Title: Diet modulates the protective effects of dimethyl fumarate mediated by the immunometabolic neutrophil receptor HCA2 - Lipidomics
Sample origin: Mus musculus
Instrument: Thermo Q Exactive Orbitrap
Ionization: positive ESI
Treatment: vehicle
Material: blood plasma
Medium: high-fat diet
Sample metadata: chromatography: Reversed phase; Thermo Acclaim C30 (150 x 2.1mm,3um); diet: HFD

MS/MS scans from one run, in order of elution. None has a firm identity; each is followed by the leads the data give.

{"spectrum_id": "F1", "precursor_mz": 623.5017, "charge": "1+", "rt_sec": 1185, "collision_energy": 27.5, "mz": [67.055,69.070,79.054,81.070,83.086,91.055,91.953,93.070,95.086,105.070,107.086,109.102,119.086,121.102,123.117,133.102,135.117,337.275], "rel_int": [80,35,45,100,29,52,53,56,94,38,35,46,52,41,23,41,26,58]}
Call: Tentative composition C41H67O4+.
Peaks:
m/z 67.055 C5H7+
m/z 69.070 C5H9+
m/z 79.054 C6H7+
m/z 81.070 C6H9+
m/z 83.086 C6H11+
m/z 91.055 C7H7+
m/z 93.070 C7H9+
m/z 95.086 C7H11+
m/z 105.070 C8H9+
m/z 107.086 C8H11+
m/z 109.102 C8H13+
m/z 119.086 C9H11+
m/z 121.102 C9H13+
m/z 123.117 C9H15+
m/z 133.102 C10H13+
m/z 135.117 C10H15+
m/z 337.275 C21H37O3+

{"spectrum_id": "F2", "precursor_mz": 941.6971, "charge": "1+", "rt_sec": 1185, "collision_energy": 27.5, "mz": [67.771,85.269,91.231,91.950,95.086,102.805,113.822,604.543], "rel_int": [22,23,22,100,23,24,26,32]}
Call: Ion formula C59H98KO6+; adduct and structure open. This ion alone may not settle the call. Some main peaks are unassigned, so the spectrum may be mixed.

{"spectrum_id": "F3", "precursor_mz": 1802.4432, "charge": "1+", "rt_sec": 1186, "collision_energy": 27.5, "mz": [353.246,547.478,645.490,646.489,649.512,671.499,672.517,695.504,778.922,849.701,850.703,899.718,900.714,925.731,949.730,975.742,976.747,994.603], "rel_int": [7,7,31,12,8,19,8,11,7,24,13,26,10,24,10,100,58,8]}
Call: Tentative composition C118H193O12+. This ion alone may not settle the call. Some main peaks are unassigned, so the spectrum may be mixed.

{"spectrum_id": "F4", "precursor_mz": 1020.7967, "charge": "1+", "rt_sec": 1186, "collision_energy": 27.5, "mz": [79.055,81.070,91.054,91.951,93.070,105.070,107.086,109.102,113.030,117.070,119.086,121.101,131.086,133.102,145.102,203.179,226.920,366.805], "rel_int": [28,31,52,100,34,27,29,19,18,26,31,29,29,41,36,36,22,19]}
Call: Ion formula C67H106NO6+; adduct and structure open. Likely class: Glycerolipids. This scan alone may not settle the call. Confidence 0.91.
Peaks:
m/z 79.055 C6H7+
m/z 81.070 C6H9+
m/z 91.054 C7H7+
m/z 93.070 C7H9+
m/z 105.070 C8H9+
m/z 107.086 C8H11+
m/z 109.102 C8H13+
m/z 117.070 C9H9+
m/z 119.086 C9H11+
m/z 121.101 C9H13+
m/z 131.086 C10H11+
m/z 133.102 C10H13+
m/z 145.102 C11H13+
m/z 203.179 C15H23+

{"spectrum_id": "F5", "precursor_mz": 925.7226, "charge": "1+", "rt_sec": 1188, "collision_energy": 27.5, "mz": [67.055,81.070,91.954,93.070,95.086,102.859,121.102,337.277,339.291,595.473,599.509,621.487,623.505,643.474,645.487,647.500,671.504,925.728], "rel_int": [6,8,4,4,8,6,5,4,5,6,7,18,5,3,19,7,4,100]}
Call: Tentative composition C59H98NaO6+.
Peaks:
m/z 67.055 C5H7+
m/z 81.070 C6H9+
m/z 93.070 C7H9+
m/z 95.086 C7H11+
m/z 121.102 C9H13+
m/z 337.277 C21H37O3+
m/z 339.291 C21H39O3+
m/z 599.509 C39H67O4+
m/z 647.500 C41H68NaO4+
m/z 925.728 precursor

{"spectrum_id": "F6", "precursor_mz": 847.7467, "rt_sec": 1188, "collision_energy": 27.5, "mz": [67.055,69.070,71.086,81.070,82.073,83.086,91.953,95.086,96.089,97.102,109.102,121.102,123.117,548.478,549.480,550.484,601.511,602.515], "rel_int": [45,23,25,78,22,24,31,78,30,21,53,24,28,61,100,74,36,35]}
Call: Tentative composition C52H99N2O6+. This ion alone may not settle the call. Confidence 0.75.
Peaks:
m/z 67.055 C5H7+
m/z 69.070 C5H9+
m/z 71.086 C5H11+
m/z 81.070 C6H9+
m/z 83.086 C6H11+
m/z 95.086 C7H11+
m/z 97.102 C7H13+
m/z 109.102 C8H13+
m/z 121.102 C9H13+
m/z 123.117 C9H15+
m/z 550.484 C34H64NO4+
m/z 602.515 C38H68NO4+

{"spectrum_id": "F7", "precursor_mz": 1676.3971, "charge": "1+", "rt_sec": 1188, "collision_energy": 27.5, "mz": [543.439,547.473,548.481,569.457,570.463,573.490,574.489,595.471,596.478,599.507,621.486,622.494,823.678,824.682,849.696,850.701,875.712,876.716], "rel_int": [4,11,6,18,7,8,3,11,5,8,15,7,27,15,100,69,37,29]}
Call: Ion formula C106H188NaO12+; adduct and structure open. This ion alone may not settle the call. Some main peaks are unassigned, so the spectrum may be mixed.

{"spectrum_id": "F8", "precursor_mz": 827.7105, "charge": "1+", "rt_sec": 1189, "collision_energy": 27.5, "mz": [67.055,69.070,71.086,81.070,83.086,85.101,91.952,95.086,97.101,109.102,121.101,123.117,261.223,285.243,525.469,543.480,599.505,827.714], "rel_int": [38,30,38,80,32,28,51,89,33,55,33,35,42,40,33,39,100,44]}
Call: Tentative composition C53H95O6+.
Peaks:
m/z 67.055 C5H7+
m/z 69.070 C5H9+
m/z 71.086 C5H11+
m/z 81.070 C6H9+
m/z 83.086 C6H11+
m/z 85.101 C6H13+
m/z 95.086 C7H11+
m/z 97.101 C7H13+
m/z 109.102 C8H13+
m/z 121.101 C9H13+
m/z 123.117 C9H15+
m/z 261.223 C18H29O+
m/z 285.243 C17H33O3+
m/z 525.469 C36H61O2+
m/z 543.480 C36H63O3+
m/z 599.505 C39H67O4+
m/z 827.714 precursor

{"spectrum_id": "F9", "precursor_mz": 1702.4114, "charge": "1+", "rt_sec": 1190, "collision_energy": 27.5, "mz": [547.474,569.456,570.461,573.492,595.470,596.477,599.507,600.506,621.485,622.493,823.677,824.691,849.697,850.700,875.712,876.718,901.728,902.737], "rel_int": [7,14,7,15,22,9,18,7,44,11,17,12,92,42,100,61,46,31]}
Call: Tentative composition C110H189O12+. This ion alone may not settle the call. Some main peaks are unassigned, so the spectrum may be mixed.

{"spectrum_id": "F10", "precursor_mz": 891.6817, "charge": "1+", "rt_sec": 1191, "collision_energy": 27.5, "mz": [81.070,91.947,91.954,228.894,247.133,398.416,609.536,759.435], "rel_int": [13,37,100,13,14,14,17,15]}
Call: Tentative composition C55H96KO6+. This ion alone may not settle the call. Some main peaks are unassigned, so the spectrum may be mixed.

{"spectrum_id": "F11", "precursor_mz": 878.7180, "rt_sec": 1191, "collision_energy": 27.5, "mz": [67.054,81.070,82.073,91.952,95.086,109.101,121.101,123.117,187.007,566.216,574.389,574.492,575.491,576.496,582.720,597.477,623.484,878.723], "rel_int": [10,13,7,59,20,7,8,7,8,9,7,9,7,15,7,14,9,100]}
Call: Ion formula C54H97NNaO6+; adduct and structure open. This ion alone may not settle the call.

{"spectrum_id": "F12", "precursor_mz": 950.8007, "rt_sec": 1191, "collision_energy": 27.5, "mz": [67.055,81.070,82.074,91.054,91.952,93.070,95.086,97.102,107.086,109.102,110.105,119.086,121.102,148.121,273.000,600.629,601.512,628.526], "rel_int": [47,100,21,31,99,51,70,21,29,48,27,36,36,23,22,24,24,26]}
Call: Small ions: 121.102 C9H13+, 119.086 C9H11+, 109.102 C8H13+, 107.086 C8H11+, 97.102 C7H13+, 95.086 C7H11+, 93.070 C7H9+, 91.054 C7H7+, 81.070 C6H9+, 67.055 C5H7+. Formula: undetermined. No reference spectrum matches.

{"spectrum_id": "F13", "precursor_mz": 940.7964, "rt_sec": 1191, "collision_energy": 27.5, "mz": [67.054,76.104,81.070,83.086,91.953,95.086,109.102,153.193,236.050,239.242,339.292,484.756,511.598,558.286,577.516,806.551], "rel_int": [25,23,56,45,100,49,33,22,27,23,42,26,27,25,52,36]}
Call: Tentative composition C59H106NO7+.

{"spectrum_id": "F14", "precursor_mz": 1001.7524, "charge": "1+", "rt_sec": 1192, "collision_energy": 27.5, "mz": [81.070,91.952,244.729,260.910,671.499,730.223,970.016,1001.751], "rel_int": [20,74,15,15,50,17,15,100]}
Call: Ion formula C65H102NaO6+; adduct and structure open. This ion alone may not settle the call.

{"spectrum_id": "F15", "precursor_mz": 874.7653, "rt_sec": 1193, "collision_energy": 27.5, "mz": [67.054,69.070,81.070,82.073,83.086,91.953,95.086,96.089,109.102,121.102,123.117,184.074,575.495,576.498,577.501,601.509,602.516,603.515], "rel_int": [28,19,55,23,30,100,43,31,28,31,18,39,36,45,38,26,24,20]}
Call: Small ions: 123.117 C9H15+, 121.102 C9H13+, 109.102 C8H13+, 95.086 C7H11+, 83.086 C6H11+, 81.070 C6H9+, 69.070 C5H9+, 67.054 C5H7+. Formula: undetermined. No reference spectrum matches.

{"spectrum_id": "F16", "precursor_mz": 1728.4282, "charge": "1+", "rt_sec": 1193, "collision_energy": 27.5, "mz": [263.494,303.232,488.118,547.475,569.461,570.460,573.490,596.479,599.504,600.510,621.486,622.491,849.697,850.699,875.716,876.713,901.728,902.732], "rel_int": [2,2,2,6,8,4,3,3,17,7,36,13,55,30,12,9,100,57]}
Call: Tentative composition C110H192NaO12+. This ion alone may not settle the call. Some main peaks are unassigned, so the spectrum may be mixed.

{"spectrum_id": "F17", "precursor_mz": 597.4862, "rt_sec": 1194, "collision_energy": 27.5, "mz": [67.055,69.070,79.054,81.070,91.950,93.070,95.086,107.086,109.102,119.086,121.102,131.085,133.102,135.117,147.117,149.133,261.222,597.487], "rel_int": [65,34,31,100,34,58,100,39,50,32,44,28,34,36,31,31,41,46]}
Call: Tentative composition C39H65O4+.
Peaks:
m/z 67.055 C5H7+
m/z 69.070 C5H9+
m/z 79.054 C6H7+
m/z 81.070 C6H9+
m/z 93.070 C7H9+
m/z 95.086 C7H11+
m/z 107.086 C8H11+
m/z 109.102 C8H13+
m/z 119.086 C9H11+
m/z 121.102 C9H13+
m/z 131.085 C10H11+
m/z 133.102 C10H13+
m/z 135.117 C10H15+
m/z 147.117 C11H15+
m/z 149.133 C11H17+
m/z 261.222 C18H29O+
m/z 597.487 precursor

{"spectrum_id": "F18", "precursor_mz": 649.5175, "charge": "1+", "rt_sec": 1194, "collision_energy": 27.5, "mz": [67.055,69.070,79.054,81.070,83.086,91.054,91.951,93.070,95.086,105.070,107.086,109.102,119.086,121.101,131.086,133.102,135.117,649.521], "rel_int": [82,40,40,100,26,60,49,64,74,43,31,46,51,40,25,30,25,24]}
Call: C43H69O4+; most likely C43H70O5 as [M+H-H2O]+. No structure assigned. Likely class: Glycerolipids. Confidence 0.86.
Peaks:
m/z 67.055 C5H7+
m/z 69.070 C5H9+
m/z 79.054 C6H7+
m/z 81.070 C6H9+
m/z 83.086 C6H11+
m/z 91.054 C7H7+
m/z 93.070 C7H9+
m/z 95.086 C7H11+
m/z 105.070 C8H9+
m/z 107.086 C8H11+
m/z 109.102 C8H13+
m/z 119.086 C9H11+
m/z 121.101 C9H13+
m/z 131.086 C10H11+
m/z 133.102 C10H13+
m/z 135.117 C10H15+
m/z 649.521 precursor

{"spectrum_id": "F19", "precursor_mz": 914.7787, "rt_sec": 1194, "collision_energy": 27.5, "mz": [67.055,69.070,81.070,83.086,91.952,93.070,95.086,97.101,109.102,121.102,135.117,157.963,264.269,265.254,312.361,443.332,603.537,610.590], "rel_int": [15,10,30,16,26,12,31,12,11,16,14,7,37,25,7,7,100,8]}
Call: Tentative composition C57H104NO7+. This scan alone may not settle the call. Confidence 0.90.
Peaks:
m/z 67.055 C5H7+
m/z 69.070 C5H9+
m/z 81.070 C6H9+
m/z 83.086 C6H11+
m/z 93.070 C7H9+
m/z 95.086 C7H11+
m/z 97.101 C7H13+
m/z 109.102 C8H13+
m/z 121.102 C9H13+
m/z 135.117 C10H15+
m/z 264.269 C18H34N+
m/z 265.254 C18H33O+
m/z 312.361 C21H46N+
m/z 443.332 C32H43O+
m/z 603.537 C39H71O4+

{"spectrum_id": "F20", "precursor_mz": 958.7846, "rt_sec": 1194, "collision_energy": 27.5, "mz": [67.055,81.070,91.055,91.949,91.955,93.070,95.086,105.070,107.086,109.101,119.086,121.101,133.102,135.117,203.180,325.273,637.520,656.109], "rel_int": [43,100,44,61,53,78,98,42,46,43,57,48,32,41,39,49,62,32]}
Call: Tentative composition C62H104NO6+. Confidence 0.77.
Peaks:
m/z 67.055 C5H7+
m/z 81.070 C6H9+
m/z 91.055 C7H7+
m/z 93.070 C7H9+
m/z 95.086 C7H11+
m/z 105.070 C8H9+
m/z 107.086 C8H11+
m/z 109.101 C8H13+
m/z 119.086 C9H11+
m/z 121.101 C9H13+
m/z 133.102 C10H13+
m/z 135.117 C10H15+
m/z 203.180 C15H23+
m/z 325.273 C20H37O3+
m/z 637.520 C42H69O4+

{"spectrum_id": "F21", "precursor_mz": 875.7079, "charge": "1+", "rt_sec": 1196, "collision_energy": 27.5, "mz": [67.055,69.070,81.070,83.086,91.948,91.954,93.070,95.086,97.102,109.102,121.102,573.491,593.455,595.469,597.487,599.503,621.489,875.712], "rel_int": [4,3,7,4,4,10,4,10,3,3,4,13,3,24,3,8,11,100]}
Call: Tentative composition C55H96NaO6+.
Peaks:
m/z 67.055 C5H7+
m/z 69.070 C5H9+
m/z 81.070 C6H9+
m/z 83.086 C6H11+
m/z 93.070 C7H9+
m/z 95.086 C7H11+
m/z 97.102 C7H13+
m/z 109.102 C8H13+
m/z 121.102 C9H13+
m/z 875.712 precursor

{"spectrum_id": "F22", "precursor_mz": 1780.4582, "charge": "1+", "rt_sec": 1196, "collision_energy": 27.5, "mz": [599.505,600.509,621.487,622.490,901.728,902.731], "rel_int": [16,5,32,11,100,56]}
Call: Ion formula C114H196NaO12+; adduct and structure open. This ion alone may not settle the call. Some main peaks are unassigned, so the spectrum may be mixed.

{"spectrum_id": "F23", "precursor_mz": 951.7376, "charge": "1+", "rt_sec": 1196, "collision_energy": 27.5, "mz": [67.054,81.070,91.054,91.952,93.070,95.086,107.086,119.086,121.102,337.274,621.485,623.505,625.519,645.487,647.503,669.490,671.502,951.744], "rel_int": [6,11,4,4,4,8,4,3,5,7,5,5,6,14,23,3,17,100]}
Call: Tentative composition C61H100NaO6+.
Peaks:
m/z 67.054 C5H7+
m/z 81.070 C6H9+
m/z 91.054 C7H7+
m/z 93.070 C7H9+
m/z 95.086 C7H11+
m/z 107.086 C8H11+
m/z 119.086 C9H11+
m/z 121.102 C9H13+
m/z 951.744 precursor

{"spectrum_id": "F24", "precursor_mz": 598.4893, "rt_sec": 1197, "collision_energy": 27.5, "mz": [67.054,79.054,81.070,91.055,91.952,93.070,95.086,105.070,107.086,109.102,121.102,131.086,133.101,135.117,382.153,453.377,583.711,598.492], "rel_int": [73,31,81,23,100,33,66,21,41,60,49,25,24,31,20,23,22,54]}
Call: Ion formula C39H65O4+; adduct and structure open. Likely class: Glycerolipids. The selected precursor is its M+1 isotope peak. Confidence 0.97.

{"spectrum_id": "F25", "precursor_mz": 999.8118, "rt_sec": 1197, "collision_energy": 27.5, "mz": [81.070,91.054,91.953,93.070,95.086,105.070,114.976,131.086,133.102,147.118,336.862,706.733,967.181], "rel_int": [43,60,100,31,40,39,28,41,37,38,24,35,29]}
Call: Tentative composition C64H107N2O6+. This ion alone may not settle the call. Confidence 0.72.
Peaks:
m/z 81.070 C6H9+
m/z 91.054 C7H7+
m/z 93.070 C7H9+
m/z 95.086 C7H11+
m/z 105.070 C8H9+
m/z 131.086 C10H11+
m/z 133.102 C10H13+
m/z 147.118 C11H15+
